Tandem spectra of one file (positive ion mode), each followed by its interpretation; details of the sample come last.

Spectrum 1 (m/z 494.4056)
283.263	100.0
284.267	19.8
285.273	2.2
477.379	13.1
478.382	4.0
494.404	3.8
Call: The ion is C26H56NO7+. Some main peaks are unassigned, so the spectrum may be mixed. tR 455 s.

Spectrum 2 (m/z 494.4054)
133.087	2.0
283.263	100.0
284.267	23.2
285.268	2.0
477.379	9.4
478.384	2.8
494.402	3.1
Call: The ion is C26H56NO7+. Some main peaks are unassigned, so the spectrum may be mixed. tR 456 s.

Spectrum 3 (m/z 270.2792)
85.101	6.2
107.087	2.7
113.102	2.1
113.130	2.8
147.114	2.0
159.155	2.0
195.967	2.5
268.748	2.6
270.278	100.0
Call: Tentative composition C17H36NO+. tR 459 s.

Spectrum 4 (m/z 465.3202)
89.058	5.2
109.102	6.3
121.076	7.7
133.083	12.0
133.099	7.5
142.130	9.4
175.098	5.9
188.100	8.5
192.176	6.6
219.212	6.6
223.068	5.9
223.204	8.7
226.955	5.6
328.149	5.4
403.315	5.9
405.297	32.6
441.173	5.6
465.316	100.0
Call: Neutral losses: C2H4O2 to 405.297. Small ions: 121.076 C7H9N2+, 109.102 C8H13+. No confident formula. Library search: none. tR 460 s.

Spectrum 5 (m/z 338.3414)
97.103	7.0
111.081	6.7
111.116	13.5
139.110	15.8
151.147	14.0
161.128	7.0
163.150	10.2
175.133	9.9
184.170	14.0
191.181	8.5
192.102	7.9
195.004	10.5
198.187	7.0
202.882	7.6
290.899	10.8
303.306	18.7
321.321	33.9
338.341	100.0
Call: Tentative composition C22H44NO+. tR 461 s.

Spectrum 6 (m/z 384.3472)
81.070	8.3 (C6H9+)
95.084	4.5
109.099	6.3
121.102	7.5 (C9H13+)
125.131	5.6 (C9H17+)
151.147	3.9
163.145	4.1
165.165	5.6
239.235	4.9 (C16H31O+)
241.229	4.3
265.257	7.5
268.256	5.2
303.311	4.5
321.315	28.4 (C22H41O+ loss of CH5NO2)
338.303	6.4 (C21H40NO2+ loss of C2H6O)
338.341	100.0 (C22H44NO+ loss of CH2O2)
339.346	19.1
340.339	6.9
Call: Ion C23H46NO3+, likely [M+H]+ of C23H45NO3; structure open. tR 461 s.

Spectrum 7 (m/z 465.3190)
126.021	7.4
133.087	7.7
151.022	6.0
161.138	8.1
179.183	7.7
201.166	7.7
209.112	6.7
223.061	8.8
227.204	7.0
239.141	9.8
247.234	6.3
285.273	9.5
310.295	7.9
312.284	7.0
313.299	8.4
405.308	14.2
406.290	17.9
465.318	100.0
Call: Tentative composition C27H45O6+. This scan alone may not settle the call. tR 464 s.

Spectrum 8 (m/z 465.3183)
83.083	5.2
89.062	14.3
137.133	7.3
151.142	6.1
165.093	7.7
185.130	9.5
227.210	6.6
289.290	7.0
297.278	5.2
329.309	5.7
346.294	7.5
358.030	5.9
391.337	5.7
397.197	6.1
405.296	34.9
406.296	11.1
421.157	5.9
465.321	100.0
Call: Tentative composition C25H46NaO6+. This scan alone may not settle the call. tR 465 s.

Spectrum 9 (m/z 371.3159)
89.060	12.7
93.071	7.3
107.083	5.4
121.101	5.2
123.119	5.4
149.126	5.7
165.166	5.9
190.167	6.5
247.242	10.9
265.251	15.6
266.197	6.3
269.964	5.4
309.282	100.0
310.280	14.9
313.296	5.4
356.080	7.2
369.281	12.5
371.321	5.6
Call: Tentative composition C22H43O4+. Some main peaks are unassigned, so the spectrum may be mixed. tR 465 s.

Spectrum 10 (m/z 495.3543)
87.045	2.1
89.060	20.5
133.086	25.0
134.091	2.7
155.097	2.1
171.137	4.0
175.103	2.2
177.112	18.2
199.127	4.4
199.168	2.5
221.138	6.8
227.205	4.0
298.284	4.8
311.294	100.0 (C20H39O2+)
312.297	16.2
Call: Tentative composition C24H52N2O6P+. This scan alone may not settle the call. tR 472 s.

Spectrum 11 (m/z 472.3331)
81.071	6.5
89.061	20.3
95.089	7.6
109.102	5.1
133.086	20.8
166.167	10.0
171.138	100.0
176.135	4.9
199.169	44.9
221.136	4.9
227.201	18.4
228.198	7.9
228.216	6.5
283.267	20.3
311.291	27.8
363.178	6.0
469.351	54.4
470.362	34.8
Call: Small ions: 171.138 C10H19O2+, 109.102 C8H13+, 89.061 C4H9O2+. Possible markers: 89.061 (polyethylene glycol unit). No confident formula. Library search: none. tR 473 s.

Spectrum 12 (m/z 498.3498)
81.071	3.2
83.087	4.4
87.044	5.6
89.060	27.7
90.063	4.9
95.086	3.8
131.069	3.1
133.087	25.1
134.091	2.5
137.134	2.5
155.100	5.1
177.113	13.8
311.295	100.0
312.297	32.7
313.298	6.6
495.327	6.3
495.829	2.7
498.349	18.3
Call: Small ions: 89.060 C4H9O2+, 87.044 C4H7O2+. Possible markers: 89.060 (polyethylene glycol unit). No confident formula. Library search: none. tR 473 s.

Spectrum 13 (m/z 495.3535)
89.059	19.1
131.071	2.9
133.086	33.2
155.100	3.4
177.112	13.5
199.124	2.8
221.139	4.2
267.268	2.3
311.295	100.0 (C20H39O2+)
312.298	21.6
313.304	2.4
Call: Tentative composition C24H52N2O6P+. This scan alone may not settle the call. tR 473 s.

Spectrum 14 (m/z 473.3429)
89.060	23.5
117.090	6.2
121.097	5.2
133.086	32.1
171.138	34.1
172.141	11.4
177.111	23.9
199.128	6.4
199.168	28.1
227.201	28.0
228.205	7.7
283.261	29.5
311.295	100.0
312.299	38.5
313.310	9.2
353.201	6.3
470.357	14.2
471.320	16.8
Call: Small ions: 89.060 C4H9O2+. Possible markers: 89.060 (polyethylene glycol unit). No confident formula. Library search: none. tR 473 s.

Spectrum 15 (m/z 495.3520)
87.046	3.1
89.060	19.5
124.081	2.1
133.086	20.0
155.099	3.6
177.112	12.5
199.127	2.3
221.138	5.3
267.267	2.7
311.295	100.0 (C20H39O2+)
312.298	18.6
313.301	3.3
Call: Tentative composition C24H52N2O6P+. This scan alone may not settle the call. tR 474 s.

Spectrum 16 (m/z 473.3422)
87.047	4.1
89.060	20.3
95.087	2.5
102.068	2.2
109.101	2.9
117.090	2.5
123.119	2.2
133.086	15.7
143.107	2.6
171.135	2.3
177.113	13.6
199.127	3.2
221.140	4.0
227.199	3.4
267.269	3.1
283.266	3.8
311.294	100.0 (C20H39O2+)
312.297	18.3
Call: [M+Na]+ of C31H46O2; probably Phylloquinone, CC(=CCC1=C(C)C(=O)c2ccccc2C1=O)CCCC(C)CCCC(C)CCCC(C)C or a near isomer. This scan alone may not settle the call. tR 474 s.
Possible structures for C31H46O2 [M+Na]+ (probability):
  0.41 Phylloquinone, CC(=CCC1=C(C)C(=O)c2ccccc2C1=O)CCCC(C)CCCC(C)CCCC(C)C
  0.59 something else

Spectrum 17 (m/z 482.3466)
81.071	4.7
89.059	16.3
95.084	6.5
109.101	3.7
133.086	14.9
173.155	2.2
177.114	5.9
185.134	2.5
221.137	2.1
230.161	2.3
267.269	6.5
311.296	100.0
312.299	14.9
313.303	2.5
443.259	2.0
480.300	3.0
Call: Tentative formulas, best first: C27H48NO6+, score 0.57. Under C27H48NO6+: main product ions: 311.296 C20H39O2+, 267.269 C18H35O+. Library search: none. tR 474 s.

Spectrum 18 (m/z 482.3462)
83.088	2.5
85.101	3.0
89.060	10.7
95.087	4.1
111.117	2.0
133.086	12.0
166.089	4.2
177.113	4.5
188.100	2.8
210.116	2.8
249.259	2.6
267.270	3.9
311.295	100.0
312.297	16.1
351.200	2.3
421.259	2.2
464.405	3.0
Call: Small ions: 89.060 C4H9O2+. Tentative formulas, best first: C27H48NO6+, score 0.41. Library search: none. tR 475 s.

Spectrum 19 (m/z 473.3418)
83.086	2.3
87.046	4.0
89.060	28.5
107.070	2.4
117.092	3.1
133.085	24.4
134.090	3.3
137.134	2.4
155.098	2.2
177.111	14.2
221.138	3.8
227.204	2.0
265.163	4.4
267.269	6.1 (C18H35O+)
311.294	100.0 (C20H39O2+)
312.299	26.4
353.215	2.9
Call: [M+Na]+ of C31H46O2; probably Phylloquinone, CC(=CCC1=C(C)C(=O)c2ccccc2C1=O)CCCC(C)CCCC(C)CCCC(C)C or a near isomer. This scan alone may not settle the call. tR 476 s.
Possible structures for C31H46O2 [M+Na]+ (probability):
  0.41 Phylloquinone, CC(=CCC1=C(C)C(=O)c2ccccc2C1=O)CCCC(C)CCCC(C)CCCC(C)C
  0.59 something else

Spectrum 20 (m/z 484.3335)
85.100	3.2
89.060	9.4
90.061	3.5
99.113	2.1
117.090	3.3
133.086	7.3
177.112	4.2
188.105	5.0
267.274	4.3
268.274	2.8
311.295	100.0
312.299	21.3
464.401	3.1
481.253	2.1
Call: Small ions: 89.060 C4H9O2+. No confident formula. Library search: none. tR 476 s.

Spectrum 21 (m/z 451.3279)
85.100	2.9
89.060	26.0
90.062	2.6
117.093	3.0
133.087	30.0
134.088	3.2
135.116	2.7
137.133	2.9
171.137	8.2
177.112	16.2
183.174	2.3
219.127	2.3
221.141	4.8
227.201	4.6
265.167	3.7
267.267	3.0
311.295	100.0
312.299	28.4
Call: Small ions: 89.060 C4H9O2+. Possible markers: 89.060 (polyethylene glycol unit). Tentative formulas, best first: C23H47O8+, score 0.27. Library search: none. tR 476 s.

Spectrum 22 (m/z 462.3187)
85.102	8.2
89.060	21.3
95.087	10.1
107.071	6.6
109.102	6.5
125.138	7.6
133.087	17.4
151.095	6.8
177.111	9.9
188.104	5.3
232.130	8.1
239.149	10.8
249.253	6.2
267.266	6.6 (C18H35O+)
268.270	5.1
310.841	5.5
311.293	100.0 (C20H39O2+)
312.297	17.0
Call: Tentative composition C27H44NO5+. This scan alone may not settle the call. tR 476 s.
Possible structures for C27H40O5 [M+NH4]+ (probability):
  0.07 Nummularogenin, CC1CCC2(OC1)OC1CC3C4CCC5CC(O)C(=O)CC5(C)C4CC(=O)C3(C)C1C2C
  0.06 CC1CCC2(OC1)OC1CC3C4CCC5CC(O)CCC5(C)C4C(=O)C(=O)C3(C)C1C2C
  0.05 Kammogenin, CC1CCC2(OC1)OC1CC3C4CC=C5CC(O)C(O)CC5(C)C4CC(=O)C3(C)C1C2C
  0.03 CC1COC2(OC3CC4C5CCC6CC(O)CCC6(C)C5CC(=O)C4(C)C3C2C)C(=O)C1
  0.79 something else

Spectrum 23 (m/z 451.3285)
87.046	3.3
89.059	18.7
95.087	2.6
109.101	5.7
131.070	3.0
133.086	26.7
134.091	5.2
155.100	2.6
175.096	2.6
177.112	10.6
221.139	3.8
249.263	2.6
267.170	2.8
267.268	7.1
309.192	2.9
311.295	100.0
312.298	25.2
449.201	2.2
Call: Small ions: 109.101 C8H13+, 89.059 C4H9O2+. Possible markers: 89.059 (polyethylene glycol unit). Tentative formulas, best first: C23H47O8+, score 0.11. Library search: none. tR 477 s.

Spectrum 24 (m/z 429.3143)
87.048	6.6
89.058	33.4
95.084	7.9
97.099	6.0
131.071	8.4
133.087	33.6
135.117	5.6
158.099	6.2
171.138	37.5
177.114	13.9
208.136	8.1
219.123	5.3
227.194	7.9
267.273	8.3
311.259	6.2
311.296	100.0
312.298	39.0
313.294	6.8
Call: Small ions: 171.138 C10H19O2+, 135.117 C10H15+, 131.071 C6H11O3+. No confident formula. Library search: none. tR 477 s.

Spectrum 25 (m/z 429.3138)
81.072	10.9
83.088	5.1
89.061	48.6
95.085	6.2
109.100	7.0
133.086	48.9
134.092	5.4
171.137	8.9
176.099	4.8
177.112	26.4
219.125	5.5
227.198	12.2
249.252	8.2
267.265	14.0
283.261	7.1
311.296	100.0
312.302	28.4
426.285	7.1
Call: Tentative composition C26H41N2O3+. This scan alone may not settle the call. tR 478 s.

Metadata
Source: Homo sapiens
Acquired on: maXis impact HD
Extract: 90% ethanol-water
Method: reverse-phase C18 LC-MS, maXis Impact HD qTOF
Material: stool (fecal swab)
Title: American Gut Phase 1 - Metabolomics
Accession: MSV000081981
